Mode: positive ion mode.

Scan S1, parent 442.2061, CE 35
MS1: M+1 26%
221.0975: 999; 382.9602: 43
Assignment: Likely siloxane background ion. A better scan would help confirm this. Confidence 0.93. Retention 902 s.

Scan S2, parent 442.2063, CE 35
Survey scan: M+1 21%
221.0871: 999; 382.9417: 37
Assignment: Likely siloxane background ion. A better scan would help confirm this. Confidence 0.93. Retention 900 s.

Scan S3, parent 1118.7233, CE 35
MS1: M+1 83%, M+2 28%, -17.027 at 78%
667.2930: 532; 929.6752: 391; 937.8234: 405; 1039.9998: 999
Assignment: Ion formula probably C60H96N9O11+. This ion alone may not settle the call. Much of the strong signal is not assigned to this ion. Retention 901 s.

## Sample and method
Source given for the study: Brassica oleracea var. capitata
Acquired on: LTQ-FT (Thermo Fisher Scientific)
Sample: tissue: leaf; organism: Brassica oleracea var. capitata; cultivar: Kanpachi
Data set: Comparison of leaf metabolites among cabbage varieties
